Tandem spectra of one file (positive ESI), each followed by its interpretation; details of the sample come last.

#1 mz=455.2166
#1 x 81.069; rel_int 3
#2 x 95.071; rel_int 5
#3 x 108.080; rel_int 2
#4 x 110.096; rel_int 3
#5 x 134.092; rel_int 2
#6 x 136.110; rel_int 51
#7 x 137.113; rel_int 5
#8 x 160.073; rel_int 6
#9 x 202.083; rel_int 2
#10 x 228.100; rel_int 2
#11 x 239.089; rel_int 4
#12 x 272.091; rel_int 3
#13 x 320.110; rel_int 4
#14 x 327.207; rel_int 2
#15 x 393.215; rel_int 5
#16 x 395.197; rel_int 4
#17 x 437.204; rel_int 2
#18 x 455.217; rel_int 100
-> Tentative composition C25H31N2O6+. Another ion of the same compound would help confirm this. It comes off at 3.5 min.

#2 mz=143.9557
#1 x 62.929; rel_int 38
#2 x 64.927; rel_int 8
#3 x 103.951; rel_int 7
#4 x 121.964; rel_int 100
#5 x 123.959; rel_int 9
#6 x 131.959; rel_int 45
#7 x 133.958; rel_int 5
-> Likely inorganic or metal-containing ion. It comes off at 11.4 min.

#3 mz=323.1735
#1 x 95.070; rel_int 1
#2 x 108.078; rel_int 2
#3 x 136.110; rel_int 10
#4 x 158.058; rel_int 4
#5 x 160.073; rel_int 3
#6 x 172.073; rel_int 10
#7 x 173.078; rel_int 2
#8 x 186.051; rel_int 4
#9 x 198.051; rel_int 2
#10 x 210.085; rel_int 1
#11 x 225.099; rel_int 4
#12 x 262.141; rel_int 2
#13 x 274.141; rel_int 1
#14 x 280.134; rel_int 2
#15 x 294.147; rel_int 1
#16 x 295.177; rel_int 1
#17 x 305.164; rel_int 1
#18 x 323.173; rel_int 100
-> Tentative composition C20H23N2O2+. It comes off at 4.2 min.

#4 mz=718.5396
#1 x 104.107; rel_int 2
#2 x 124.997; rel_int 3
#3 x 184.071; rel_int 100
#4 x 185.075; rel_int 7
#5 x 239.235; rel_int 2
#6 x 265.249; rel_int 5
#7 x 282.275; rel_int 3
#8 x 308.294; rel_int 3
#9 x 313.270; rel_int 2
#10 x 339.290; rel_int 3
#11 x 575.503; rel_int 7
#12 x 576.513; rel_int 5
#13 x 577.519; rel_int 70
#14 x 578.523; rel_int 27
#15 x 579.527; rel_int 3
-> The ion is C39H77NO8P+. It comes off at 9.5 min.

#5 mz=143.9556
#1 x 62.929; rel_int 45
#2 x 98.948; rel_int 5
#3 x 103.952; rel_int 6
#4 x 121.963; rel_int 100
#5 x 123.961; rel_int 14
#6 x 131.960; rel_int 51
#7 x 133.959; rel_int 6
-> Likely inorganic or metal-containing ion. It comes off at 12.1 min.

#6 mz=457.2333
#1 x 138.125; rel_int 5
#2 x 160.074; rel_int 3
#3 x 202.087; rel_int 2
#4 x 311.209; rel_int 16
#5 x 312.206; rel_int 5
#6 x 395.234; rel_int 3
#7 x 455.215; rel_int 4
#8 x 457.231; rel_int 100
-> Tentative composition C25H33N2O6+. A better scan would help confirm this. It comes off at 4.0 min.

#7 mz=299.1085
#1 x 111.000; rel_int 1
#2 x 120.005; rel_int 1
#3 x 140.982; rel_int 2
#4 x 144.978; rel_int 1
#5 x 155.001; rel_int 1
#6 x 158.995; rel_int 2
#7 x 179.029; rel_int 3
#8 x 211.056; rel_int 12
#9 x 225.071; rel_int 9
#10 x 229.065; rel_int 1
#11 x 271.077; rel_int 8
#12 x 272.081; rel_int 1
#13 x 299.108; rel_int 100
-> [M+Na]+ of C12H20O7; probably Triethyl citrate, CCOC(=O)CC(O)(CC(=O)OCC)C(=O)OCC or a near isomer. A better scan would help confirm this. It comes off at 4.8 min.
Ranked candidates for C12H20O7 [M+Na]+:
  Triethyl citrate, CCOC(=O)CC(O)(CC(=O)OCC)C(=O)OCC: 0.42
  not listed: 0.58

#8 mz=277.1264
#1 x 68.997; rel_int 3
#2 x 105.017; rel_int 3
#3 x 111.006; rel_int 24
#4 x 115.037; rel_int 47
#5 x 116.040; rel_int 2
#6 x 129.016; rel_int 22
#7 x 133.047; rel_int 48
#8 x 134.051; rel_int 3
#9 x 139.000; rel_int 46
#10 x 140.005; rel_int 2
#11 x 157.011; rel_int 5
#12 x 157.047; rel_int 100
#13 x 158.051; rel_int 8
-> The ion is C12H21O7+. Much of the strong signal is not assigned to this ion. It comes off at 4.8 min.

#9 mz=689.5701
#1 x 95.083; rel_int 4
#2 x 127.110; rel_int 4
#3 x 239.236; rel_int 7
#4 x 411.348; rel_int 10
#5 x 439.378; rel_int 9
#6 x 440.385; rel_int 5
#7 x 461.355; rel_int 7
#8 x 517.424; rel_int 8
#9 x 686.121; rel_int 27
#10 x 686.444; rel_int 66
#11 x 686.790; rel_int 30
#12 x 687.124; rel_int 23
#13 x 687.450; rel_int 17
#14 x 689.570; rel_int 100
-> The ion is C41H78NaO6+. Much of the strong signal is not assigned to this ion. It comes off at 11.8 min.

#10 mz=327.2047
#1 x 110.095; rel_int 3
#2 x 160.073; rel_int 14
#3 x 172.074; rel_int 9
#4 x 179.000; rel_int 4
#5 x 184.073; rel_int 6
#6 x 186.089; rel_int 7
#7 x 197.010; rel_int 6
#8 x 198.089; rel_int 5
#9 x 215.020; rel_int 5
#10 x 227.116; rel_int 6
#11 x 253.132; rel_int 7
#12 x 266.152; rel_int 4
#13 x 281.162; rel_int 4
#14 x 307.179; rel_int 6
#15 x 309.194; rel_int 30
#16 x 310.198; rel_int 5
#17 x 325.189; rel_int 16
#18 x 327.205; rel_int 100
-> [M+H]+ of C20H26N2O2; best candidate, uncertain: hydroquinidine, CCC1CN2CCC1CC2C(O)c1ccnc2ccc(OC)cc12. It comes off at 3.6 min.

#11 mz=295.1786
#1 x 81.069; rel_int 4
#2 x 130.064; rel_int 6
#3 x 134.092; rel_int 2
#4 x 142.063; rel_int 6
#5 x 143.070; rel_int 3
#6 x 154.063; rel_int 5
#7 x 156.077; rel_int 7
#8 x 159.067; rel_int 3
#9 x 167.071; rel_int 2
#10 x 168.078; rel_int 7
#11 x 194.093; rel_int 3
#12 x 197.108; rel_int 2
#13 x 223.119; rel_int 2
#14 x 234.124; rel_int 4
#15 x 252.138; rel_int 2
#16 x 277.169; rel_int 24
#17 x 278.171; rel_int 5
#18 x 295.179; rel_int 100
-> [M+H]+ of C19H22N2O; best candidate, uncertain: cinchonine, C=CC1CN2CCC1CC2C(O)c1ccnc2ccccc12. It comes off at 3.0 min.

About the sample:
Source given for the study: food metagenome
MS platform: maXis
This injection: food category: beverage_nonalcoholic; extract: ethanol-water (9:1); setting: liquid; method: C18 reverse phase UHPLC, ESI positive, Bruker maXis impact HD; material: beverage
Data set: GFOP - Food - Beverage - Data set 1
Repository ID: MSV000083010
